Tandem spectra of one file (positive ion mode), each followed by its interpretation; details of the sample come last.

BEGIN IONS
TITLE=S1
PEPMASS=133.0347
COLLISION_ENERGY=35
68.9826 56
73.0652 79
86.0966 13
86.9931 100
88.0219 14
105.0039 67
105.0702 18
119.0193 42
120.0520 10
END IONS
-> Likely magnesium adduct ion: MgC3H9O4+. The spectrum may be mixed. Eluted at 453 s.

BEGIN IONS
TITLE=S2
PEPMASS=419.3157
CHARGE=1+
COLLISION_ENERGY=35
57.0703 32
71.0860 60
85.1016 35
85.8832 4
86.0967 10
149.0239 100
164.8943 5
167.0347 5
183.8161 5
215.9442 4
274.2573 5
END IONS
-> Formula candidates: C26H43O4+ (69% of fragment height). If right, neutral C26H42O4, [M+H]+. If C26H43O4+: main product ions: 167.0347 C8H7O4+, 149.0239 C8H5O3+, 85.1016 C6H13+, 71.0860 C5H11+, 57.0703 C4H9+. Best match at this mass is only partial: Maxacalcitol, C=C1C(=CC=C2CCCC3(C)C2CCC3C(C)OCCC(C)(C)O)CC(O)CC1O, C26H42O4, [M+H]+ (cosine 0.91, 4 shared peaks). Eluted at 454 s.

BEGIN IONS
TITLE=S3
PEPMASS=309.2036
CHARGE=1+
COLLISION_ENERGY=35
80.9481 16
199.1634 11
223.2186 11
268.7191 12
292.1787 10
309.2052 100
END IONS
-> Composition C16H30NaO4+; not identified further. This ion alone may not settle the call. Eluted at 454 s.

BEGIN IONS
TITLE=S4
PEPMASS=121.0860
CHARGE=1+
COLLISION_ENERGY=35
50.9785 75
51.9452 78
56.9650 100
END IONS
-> Tentative composition C5H13O3+. Some main peaks are unassigned, so the spectrum may be mixed. Eluted at 454 s.

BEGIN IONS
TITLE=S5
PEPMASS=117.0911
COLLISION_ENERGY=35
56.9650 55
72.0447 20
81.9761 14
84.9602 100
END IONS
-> Tentative composition C6H13O2+. May be an in-source fragment. Some main peaks are unassigned, so the spectrum may be mixed. The spectrum may be mixed. Eluted at 454 s.

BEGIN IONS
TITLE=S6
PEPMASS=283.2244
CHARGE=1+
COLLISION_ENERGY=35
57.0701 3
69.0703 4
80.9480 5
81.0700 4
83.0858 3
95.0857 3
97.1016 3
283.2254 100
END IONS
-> Ion C15H32NaO3+, likely [M+Na]+ of C15H32O3; structure open. Likely class: Organooxygen compounds. This ion alone may not settle the call. Eluted at 455 s.
Assigned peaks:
  283.2254 = C15H32NaO3+ (precursor)
  97.1016 = C7H13+
  95.0857 = C7H11+
  83.0858 = C6H11+
  81.0700 = C6H9+
  69.0703 = C5H9+
  57.0701 = C4H9+

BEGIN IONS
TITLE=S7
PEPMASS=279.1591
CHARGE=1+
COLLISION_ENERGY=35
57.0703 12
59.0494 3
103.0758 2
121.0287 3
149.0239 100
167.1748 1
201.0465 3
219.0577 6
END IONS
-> Likely Dibutyl phthalate, CCCCOC(=O)c1ccccc1C(=O)OCCCC or a close isomer (C16H22O4, [M+H]+). Likely class: Benzene and substituted derivatives. Eluted at 456 s.
Assigned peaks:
  149.0239 = C8H5O3+
  57.0703 = C4H9+
Possible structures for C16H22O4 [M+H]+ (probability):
  Dibutyl phthalate, CCCCOC(=O)c1ccccc1C(=O)OCCCC: 0.82
  Diisobutyl phthalate, CC(C)COC(=O)c1ccccc1C(=O)OCC(C)C: 0.06
  none of these: 0.12

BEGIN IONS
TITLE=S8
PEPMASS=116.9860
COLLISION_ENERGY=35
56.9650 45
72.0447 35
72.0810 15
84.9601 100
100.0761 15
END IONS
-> Likely inorganic or metal-containing ion. Eluted at 457 s.

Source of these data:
Organism: Vibrio cholerae
Acquired on: Thermo Fusion Orbitrap
Material: bacterial cells
Method: rp pos
Strain: N16961 background
Run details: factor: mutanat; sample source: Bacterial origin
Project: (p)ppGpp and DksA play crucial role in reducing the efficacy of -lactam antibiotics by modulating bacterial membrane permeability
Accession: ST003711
